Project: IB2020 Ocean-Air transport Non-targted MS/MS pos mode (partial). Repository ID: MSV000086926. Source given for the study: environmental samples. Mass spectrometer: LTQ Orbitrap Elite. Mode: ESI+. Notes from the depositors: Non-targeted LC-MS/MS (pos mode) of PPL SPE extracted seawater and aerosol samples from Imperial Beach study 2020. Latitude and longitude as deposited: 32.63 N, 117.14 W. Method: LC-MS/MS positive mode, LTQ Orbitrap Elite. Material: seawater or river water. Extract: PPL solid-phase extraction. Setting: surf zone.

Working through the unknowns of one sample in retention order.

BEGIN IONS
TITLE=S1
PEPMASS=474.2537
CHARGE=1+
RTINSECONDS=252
117.0539 100 C5H9O3+
103.0383 44 C4H7O3+
456.2016 18
161.0808 17 C7H13O4+
END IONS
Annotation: Best ion formula, uncertain: C19H40NO12+. Class: Carboxylic acids and derivatives. Confidence 0.81.

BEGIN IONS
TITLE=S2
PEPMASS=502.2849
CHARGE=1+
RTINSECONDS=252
117.0540 100 C5H9O3+
103.0384 50 C4H7O3+
161.0797 11 C7H13O4+
133.0856 9 C6H13O3+
453.1683 8
89.0588 8 C4H9O2+
484.1496 6
199.0551 5
371.3613 5
61.9044 5
147.0654 5
125.9824 5
175.0940 5
216.8477 5
366.9799 5
106.8752 5
348.0385 5
147.1004 5 C7H15O3+
98.9844 5
70.0593 4
END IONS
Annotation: Best ion formula, uncertain: C21H44NO12+. This scan alone may not settle the call. Confidence 0.78.
Ranked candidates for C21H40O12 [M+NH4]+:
COC(=O)COCCOCCOCCOCCOCCOCCOCCOCCOC(C)=O 0.08
COC(=O)CCOCCOCCOCCOCCOCCOCCOCCOCC(=O)OC 0.05
COC(=O)CCOCCOCCOCCOCCOCCOCCOCCOCCC(=O)O 0.03
something else 0.84

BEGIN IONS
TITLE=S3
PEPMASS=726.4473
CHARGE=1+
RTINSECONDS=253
133.0852 100 C6H13O3+
89.0591 72 C4H9O2+
177.1112 21 C8H17O4+
87.0434 15 C4H7O2+
101.0591 13 C5H9O2+
131.0696 8 C6H11O3+
145.0851 8 C7H13O3+
107.0695 7 C4H11O3+
END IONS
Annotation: Likely formula C31H64O17 ([M+NH4]+, ion C31H68NO17+). Class: Glycerolipids. Confidence 0.81.
Ranked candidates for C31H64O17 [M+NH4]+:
OCCOCCOCCOCCOCCOCCOCCOCC(O)COCCOCCOCCOCCOCCOCCOCCO (in silico) 0.07
OCCOCCOCCOCCOCCOCCOCCOCCOCC(O)COCCOCCOCCOCCOCCOCCO (in silico) 0.03
something else 0.90

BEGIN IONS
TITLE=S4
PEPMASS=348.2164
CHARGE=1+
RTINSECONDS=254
348.2153 100 precursor
316.1893 11 C19H26NO3+ (loss of CH4O)
317.1925 4
317.8931 1
END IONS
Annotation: Best ion formula, uncertain: C20H30NO4+. Confidence 0.74.

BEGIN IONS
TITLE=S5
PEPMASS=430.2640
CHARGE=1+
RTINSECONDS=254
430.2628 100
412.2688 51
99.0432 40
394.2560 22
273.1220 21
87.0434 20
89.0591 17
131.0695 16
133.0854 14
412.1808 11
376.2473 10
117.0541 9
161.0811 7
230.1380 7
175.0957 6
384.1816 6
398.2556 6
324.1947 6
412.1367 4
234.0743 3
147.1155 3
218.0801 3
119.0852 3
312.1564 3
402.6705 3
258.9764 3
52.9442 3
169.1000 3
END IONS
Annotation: Composition C18H40NO10+; not identified further. This scan alone may not settle the call.

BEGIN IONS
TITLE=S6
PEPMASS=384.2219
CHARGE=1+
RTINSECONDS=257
117.0540 100 C5H9O3+
384.2177 22 precursor
161.0802 11 C7H13O4+
339.1645 4
END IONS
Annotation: [M+NH4]+ of C16H30O9; best candidate, uncertain: CCOC(=O)CCOCCOCCOCCOCCOCC(=O)OC. Class: Carboxylic acids and derivatives. Confidence 0.62.
Ranked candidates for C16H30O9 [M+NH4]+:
CCOC(=O)CCOCCOCCOCCOCCOCC(=O)OC 0.62
something else 0.38

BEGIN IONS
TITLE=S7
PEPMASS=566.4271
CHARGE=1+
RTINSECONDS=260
566.4243 100 precursor
209.1641 3 C12H21N2O+
322.2473 2 C18H32N3O2+
END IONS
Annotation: Likely formula C30H55N5O5 ([M+H]+, ion C30H56N5O5+). This scan alone may not settle the call. Confidence 0.79.
Ranked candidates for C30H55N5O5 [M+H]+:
O=C1CCCCCNC(=O)CCCCCNC(=O)CCCCCNC(=O)CCCCCNC(=O)CCCCCN1 0.32
something else 0.68

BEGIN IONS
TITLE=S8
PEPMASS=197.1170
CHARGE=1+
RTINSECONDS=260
197.1162 100 precursor
179.1059 54 C11H15O2+ (loss of H2O)
135.1162 24 C10H15+ (loss of CH2O3)
187.0535 15
185.0380 11
191.0485 10
161.0955 10 C11H13O+ (loss of 2 H2O)
107.0849 6 C8H11+ (loss of C3H6O3)
133.1006 5 C10H13+ (loss of CH2O2 + H2O)
169.1004 5
163.0538 4
177.0326 4
173.0380 3
137.0956 3 C9H13O+ (loss of C2H4O2)
151.1109 2 C10H15O+ (loss of CH2O2)
END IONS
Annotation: Likely Loliolide, CC1(C)CC(O)CC2(C)OC(=O)C=C12 or a close isomer (C11H16O3, [M+H]+). Confidence 0.75.
Ranked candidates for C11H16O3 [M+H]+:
Loliolide, CC1(C)CC(O)CC2(C)OC(=O)C=C12 0.36
CC1(C)CC(O)CC2(C)OC1=CC2=O 0.03
something else 0.61

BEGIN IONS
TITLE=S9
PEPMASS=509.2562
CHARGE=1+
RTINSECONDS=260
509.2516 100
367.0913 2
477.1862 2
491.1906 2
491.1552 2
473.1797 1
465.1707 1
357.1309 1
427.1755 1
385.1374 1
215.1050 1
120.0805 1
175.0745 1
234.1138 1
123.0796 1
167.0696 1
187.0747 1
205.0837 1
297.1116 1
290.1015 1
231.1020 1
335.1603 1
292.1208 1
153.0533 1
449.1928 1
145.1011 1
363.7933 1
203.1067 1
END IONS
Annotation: By mass alone: 167.0696 C9H11O3+, 153.0533 C8H9O3+, 123.0796 C8H11O+, 120.0805 C8H10N+.

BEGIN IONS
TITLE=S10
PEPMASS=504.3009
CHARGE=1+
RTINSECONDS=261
117.0539 100 C5H9O3+
89.0591 52 C4H9O2+
133.0852 51 C6H13O3+
365.1324 14
161.0803 12 C7H13O4+
177.1116 11 C8H17O4+
486.1742 10
87.0434 9 C4H7O2+
361.1387 5
151.0860 5
101.0594 4 C5H9O2+
458.1811 4
END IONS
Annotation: [M+NH4]+ of C21H42O12, probably COC(=O)COCCOCCOCCOCCOCCOCCOCCOCCOCCO. Class: Carboxylic acids and derivatives. Confidence 0.75.
Ranked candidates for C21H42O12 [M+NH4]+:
COC(=O)COCCOCCOCCOCCOCCOCCOCCOCCOCCO 0.75
something else 0.25

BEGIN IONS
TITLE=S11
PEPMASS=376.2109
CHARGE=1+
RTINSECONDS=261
376.2105 100 precursor
358.2007 2
234.1475 2 C14H20NO2+ (loss of C7H10O3)
206.1168 1 C12H16NO2+ (loss of C9H14O3)
332.2200 1 C20H30NO3+ (loss of CO2)
204.1753 1
END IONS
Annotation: Likely formula C21H29NO5 ([M+H]+, ion C21H30NO5+). Confidence 0.76.
Ranked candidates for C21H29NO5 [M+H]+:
CCC1C2C(CCCN3C(C4CCC(=O)O4)CCC23)OC12C=C(C)C(=O)O2 0.46
something else 0.54

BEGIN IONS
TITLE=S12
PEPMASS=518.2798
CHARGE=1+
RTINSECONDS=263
117.0539 100 C5H9O3+
103.0383 51 C4H7O3+
161.0797 14 C7H13O4+
147.0645 8 C6H11O4+
133.0854 6 C6H13O3+
89.0591 6 C4H9O2+
500.1951 6
87.0435 4 C4H7O2+
59.0491 4 C3H7O+
156.1011 4 C8H14NO2+
END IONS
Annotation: [M+NH4]+ of C21H40O13; best candidate, uncertain: COC(=O)COCCOCCOCCOCCOCCOCCOCCOCCOCC(=O)O. Class: Carboxylic acids and derivatives. Confidence 0.66.
Ranked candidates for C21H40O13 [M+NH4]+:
COC(=O)COCCOCCOCCOCCOCCOCCOCCOCCOCC(=O)O 0.66
something else 0.34

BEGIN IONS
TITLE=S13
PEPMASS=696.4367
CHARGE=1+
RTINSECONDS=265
133.0852 100 C6H13O3+
89.0591 97 C4H9O2+
177.1112 18 C8H17O4+
87.0434 17 C4H7O2+
131.0697 7 C6H11O3+
107.0697 6 C4H11O3+
END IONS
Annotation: [M+NH4]+ of C30H62O16, probably HO-PEG15-OH, OCCOCCOCCOCCOCCOCCOCCOCCOCCOCCOCCOCCOCCOCCOCCO. Class: Organooxygen compounds. Confidence 0.89.
Ranked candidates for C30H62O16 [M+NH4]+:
HO-PEG15-OH, OCCOCCOCCOCCOCCOCCOCCOCCOCCOCCOCCOCCOCCOCCOCCO 0.89
something else 0.11

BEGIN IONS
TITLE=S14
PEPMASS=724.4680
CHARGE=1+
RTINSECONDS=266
89.0589 100 C4H9O2+
133.0850 93 C6H13O3+
177.1111 16 C8H17O4+
87.0436 11 C4H7O2+
107.0695 9 C4H11O3+
131.0700 7 C6H11O3+
103.0389 4 C4H7O3+
END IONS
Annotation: Best ion formula, uncertain: C32H70NO16+. Confidence 0.59.
Ranked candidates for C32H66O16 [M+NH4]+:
OCCOCCOCCOCCOCCOCCOCCOCCCCOCCOCCOCCOCCOCCOCCOCCO (in silico) 0.11
CCOCCOCCOCCOCCOCCOCCOCCOCCOCCOCCOCCOCCOCCOCCOCCO 0.04
something else 0.85

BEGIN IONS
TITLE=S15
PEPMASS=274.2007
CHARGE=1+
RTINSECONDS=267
274.2014 100 precursor
214.1791 95 C12H24NO2+ (loss of C2H4O2)
99.0433 17 C5H7O2+ (loss of C9H21NO2)
162.0750 15 C6H12NO4+ (loss of C8H16)
102.0543 11 C4H8NO2+ (loss of C10H20O2)
116.0699 9 C5H10NO2+ (loss of C9H18O2)
215.1264 7 C11H19O4+ (loss of C3H9N)
256.0942 7
246.1104 6
256.0587 6
242.0800 5
256.1314 5
228.0998 4
246.0753 4
214.0838 4
END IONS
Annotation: Best ion formula, uncertain: C14H28NO4+. Another ion of the same compound would help confirm this. Confidence 0.51.

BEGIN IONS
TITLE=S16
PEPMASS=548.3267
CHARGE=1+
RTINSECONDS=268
117.0538 100 C5H9O3+
89.0589 29 C4H9O2+
133.0851 28 C6H13O3+
161.0798 13 C7H13O4+
177.1110 7 C8H17O4+
87.0433 5 C4H7O2+
END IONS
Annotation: [M+NH4]+ of C23H46O13, probably COC(=O)COCCOCCOCCOCCOCCOCCOCCOCCOCCOCCO. Class: Carboxylic acids and derivatives. Confidence 0.73.
Ranked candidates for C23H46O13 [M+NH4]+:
COC(=O)COCCOCCOCCOCCOCCOCCOCCOCCOCCOCCO 0.73
O=C(O)CCOCCOCCOCCOCCOCCOCCOCCOCCOCCOCCO 0.04
something else 0.23

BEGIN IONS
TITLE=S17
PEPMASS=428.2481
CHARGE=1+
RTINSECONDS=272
117.0539 100 C5H9O3+
428.2435 16 precursor
161.0800 12 C7H13O4+
383.0572 7
118.0574 5
END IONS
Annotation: Likely formula C18H34O10 ([M+NH4]+, ion C18H38NO10+). Confidence 0.79.
Ranked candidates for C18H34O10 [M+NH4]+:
CCOC(=O)CCOCCOCCOCCOCCOCCOCC(=O)OC 0.51
something else 0.49

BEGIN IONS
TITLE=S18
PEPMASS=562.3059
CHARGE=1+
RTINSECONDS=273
117.0540 100 C5H9O3+
103.0383 50 C4H7O3+
161.0799 12 C7H13O4+
133.0853 7 C6H13O3+
147.0638 7 C6H11O4+
89.0588 6 C4H9O2+
59.0488 5 C3H7O+
87.0435 4 C4H7O2+
END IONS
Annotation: [M+NH4]+ of C23H44O14; best candidate, uncertain: COC(=O)COCCOCCOCCOCCOCCOCCOCCOCCOCCOCC(=O)O. Class: Carboxylic acids and derivatives. Confidence 0.63.
Ranked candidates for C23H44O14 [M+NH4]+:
COC(=O)COCCOCCOCCOCCOCCOCCOCCOCCOCCOCC(=O)O 0.63
something else 0.37

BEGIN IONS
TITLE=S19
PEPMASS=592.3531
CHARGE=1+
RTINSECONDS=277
117.0540 100 C5H9O3+
89.0591 31 C4H9O2+
133.0853 31 C6H13O3+
161.0801 11 C7H13O4+
87.0435 8 C4H7O2+
177.1112 6 C8H17O4+
59.0487 4 C3H7O+
END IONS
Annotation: [M+NH4]+ of C25H50O14, probably COC(=O)COCCOCCOCCOCCOCCOCCOCCOCCOCCOCCOCCO. Class: Carboxylic acids and derivatives. Confidence 0.74.
Ranked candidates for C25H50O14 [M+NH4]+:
COC(=O)COCCOCCOCCOCCOCCOCCOCCOCCOCCOCCOCCO 0.74
something else 0.26
